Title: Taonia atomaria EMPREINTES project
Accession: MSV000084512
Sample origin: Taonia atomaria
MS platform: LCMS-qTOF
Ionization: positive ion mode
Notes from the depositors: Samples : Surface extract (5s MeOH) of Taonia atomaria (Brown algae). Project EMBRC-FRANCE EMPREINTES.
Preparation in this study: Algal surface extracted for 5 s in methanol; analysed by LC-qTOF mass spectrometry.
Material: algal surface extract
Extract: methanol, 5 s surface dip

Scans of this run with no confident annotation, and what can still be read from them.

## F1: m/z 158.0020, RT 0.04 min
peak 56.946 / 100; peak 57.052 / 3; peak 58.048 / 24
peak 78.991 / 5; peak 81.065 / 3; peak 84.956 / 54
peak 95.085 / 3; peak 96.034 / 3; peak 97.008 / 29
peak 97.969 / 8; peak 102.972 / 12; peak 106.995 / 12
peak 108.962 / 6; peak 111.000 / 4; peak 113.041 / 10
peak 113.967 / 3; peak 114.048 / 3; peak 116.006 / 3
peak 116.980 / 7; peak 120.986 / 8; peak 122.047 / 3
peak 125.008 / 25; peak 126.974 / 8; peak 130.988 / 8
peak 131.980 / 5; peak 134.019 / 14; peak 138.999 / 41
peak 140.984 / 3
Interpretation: Likely calcium adduct ion: CaC6H7ONa+. A better scan would help confirm this.

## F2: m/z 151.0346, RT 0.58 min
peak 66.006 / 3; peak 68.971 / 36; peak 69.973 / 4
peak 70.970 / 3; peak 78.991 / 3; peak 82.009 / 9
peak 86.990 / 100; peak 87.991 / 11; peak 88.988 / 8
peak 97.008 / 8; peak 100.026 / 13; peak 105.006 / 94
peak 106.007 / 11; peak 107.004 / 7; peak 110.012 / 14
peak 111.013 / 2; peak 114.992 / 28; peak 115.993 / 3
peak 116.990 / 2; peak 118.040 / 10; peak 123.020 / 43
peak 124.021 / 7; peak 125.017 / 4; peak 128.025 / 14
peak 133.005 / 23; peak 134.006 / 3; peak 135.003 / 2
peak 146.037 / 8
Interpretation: Likely magnesium adduct ion: MgC5H7N2O2+. A better scan would help confirm this.

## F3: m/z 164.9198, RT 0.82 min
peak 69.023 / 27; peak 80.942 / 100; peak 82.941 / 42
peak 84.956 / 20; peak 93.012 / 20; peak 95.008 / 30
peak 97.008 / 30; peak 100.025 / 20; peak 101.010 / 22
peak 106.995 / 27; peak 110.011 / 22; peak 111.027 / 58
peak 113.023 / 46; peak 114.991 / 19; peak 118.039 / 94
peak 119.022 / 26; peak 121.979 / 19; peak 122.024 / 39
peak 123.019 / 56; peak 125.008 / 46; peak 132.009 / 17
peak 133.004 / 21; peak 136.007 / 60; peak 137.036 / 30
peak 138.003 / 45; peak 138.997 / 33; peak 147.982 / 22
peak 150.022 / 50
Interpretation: No confident formula. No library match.

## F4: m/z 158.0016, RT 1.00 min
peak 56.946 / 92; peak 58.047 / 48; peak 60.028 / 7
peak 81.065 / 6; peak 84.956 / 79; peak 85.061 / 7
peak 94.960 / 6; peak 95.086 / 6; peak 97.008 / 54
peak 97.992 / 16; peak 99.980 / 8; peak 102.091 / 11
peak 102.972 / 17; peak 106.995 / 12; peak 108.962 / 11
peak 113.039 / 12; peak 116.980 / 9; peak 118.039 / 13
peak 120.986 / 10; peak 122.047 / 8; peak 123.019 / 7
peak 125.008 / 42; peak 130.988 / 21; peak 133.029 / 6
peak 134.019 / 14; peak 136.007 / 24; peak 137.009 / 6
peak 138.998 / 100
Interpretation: Likely calcium adduct ion: CaC6H7ONa+. A better scan would help confirm this.

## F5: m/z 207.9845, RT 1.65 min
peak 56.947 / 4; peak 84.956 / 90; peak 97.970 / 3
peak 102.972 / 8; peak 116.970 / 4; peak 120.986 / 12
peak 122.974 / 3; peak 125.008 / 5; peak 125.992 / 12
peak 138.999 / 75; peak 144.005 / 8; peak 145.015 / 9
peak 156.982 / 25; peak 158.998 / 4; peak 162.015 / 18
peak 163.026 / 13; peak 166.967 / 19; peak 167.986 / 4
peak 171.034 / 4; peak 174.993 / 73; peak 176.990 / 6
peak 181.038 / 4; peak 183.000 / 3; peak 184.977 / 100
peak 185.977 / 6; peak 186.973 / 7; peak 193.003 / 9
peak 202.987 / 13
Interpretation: Likely inorganic or metal-containing ion. A better scan would help confirm this.

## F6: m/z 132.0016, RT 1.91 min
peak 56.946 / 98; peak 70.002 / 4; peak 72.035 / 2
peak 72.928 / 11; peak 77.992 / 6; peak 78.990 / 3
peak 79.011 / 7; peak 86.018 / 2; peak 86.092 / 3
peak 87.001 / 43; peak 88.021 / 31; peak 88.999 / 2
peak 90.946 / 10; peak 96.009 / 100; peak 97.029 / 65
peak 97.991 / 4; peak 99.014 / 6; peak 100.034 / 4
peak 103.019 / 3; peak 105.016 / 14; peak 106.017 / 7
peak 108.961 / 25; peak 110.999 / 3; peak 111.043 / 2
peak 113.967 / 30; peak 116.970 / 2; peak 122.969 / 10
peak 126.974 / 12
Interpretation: Losses from the precursor: C3H9N to 72.928. No confident formula. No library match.

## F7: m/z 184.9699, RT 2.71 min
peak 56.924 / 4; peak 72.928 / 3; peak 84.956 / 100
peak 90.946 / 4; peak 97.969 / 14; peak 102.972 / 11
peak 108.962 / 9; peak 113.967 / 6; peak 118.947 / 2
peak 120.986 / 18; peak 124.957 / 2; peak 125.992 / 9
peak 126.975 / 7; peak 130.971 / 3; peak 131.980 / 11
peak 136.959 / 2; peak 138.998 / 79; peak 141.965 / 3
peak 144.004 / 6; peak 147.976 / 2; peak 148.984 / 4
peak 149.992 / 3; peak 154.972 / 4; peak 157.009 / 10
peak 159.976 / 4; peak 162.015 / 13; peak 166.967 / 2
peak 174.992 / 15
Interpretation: Likely inorganic or metal-containing ion.

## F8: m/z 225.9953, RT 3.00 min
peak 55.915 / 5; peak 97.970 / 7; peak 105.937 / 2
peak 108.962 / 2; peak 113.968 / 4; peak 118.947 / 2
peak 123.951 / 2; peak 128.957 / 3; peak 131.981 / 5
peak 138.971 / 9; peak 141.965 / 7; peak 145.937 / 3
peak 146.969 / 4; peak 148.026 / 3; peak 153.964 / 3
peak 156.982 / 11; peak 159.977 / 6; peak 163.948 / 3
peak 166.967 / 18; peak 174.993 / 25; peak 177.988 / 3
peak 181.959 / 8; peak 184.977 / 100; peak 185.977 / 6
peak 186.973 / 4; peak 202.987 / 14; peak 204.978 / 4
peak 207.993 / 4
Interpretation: Likely inorganic or metal-containing ion.

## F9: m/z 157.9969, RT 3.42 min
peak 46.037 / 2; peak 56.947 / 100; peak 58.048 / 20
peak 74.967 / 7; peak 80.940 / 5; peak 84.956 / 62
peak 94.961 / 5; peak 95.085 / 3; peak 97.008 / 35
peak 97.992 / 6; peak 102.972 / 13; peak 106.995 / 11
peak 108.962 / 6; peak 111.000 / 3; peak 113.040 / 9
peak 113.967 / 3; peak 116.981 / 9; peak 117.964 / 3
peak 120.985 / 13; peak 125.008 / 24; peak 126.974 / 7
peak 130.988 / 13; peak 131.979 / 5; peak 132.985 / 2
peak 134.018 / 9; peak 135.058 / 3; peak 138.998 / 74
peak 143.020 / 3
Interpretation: Losses from the precursor: HCN to 130.988. No confident formula. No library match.

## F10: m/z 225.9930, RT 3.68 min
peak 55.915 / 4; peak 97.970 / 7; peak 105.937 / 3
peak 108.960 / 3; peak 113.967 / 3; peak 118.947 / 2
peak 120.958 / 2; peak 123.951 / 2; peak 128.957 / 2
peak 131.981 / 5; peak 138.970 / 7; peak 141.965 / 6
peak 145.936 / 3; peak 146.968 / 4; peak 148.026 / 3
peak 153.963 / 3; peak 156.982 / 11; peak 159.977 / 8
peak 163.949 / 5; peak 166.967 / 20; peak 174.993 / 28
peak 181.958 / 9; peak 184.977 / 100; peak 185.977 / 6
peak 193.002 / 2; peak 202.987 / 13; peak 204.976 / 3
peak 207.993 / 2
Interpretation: Likely inorganic or metal-containing ion.

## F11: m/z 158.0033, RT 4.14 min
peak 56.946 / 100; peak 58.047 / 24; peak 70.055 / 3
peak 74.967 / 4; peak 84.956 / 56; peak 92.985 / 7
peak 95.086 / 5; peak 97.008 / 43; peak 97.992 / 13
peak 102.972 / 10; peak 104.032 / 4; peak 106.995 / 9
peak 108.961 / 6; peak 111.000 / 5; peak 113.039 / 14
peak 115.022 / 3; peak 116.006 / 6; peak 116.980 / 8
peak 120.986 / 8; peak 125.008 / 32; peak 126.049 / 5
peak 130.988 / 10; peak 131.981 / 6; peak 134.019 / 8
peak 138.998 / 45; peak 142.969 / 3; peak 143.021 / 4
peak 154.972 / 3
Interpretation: No confident formula. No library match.

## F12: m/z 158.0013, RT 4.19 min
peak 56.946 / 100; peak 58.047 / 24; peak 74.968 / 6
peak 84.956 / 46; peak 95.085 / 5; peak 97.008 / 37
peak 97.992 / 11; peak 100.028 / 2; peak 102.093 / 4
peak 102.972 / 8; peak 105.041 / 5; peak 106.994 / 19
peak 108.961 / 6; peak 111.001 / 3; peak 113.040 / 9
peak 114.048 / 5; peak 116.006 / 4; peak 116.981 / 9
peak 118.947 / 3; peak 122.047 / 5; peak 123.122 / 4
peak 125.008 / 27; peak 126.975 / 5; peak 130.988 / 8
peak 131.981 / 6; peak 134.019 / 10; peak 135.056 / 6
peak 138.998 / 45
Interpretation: Likely calcium adduct ion: CaC6H7ONa+. A better scan would help confirm this.

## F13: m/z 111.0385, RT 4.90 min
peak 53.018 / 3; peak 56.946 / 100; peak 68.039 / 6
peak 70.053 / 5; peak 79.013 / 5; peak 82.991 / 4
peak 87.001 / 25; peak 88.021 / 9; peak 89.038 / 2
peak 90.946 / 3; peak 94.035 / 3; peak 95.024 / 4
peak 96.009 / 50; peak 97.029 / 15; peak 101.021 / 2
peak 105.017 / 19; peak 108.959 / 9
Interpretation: No confident formula. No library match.

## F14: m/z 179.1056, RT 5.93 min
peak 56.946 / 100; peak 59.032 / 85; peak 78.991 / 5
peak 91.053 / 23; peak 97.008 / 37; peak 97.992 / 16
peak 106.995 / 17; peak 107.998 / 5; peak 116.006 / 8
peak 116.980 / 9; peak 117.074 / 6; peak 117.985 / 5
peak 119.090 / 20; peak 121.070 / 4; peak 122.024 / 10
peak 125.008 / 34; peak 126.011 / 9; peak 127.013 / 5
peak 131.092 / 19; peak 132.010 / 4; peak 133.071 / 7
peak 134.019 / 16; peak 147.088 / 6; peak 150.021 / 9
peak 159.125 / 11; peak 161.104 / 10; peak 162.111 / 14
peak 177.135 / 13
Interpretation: Ion formula probably C11H15O2+. Some main peaks are unassigned, so the spectrum may be mixed.

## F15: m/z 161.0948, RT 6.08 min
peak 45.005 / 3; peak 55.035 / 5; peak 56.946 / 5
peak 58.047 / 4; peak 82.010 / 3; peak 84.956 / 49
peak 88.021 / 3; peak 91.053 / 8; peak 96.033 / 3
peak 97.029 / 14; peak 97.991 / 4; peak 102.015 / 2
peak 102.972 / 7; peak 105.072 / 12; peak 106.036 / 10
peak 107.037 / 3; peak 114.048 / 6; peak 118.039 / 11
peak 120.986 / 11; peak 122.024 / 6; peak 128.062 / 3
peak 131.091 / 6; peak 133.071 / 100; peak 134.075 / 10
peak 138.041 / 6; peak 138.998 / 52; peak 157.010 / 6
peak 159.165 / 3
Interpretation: Ion formula probably C11H13O+. A better scan would help confirm this. Some main peaks are unassigned, so the spectrum may be mixed.
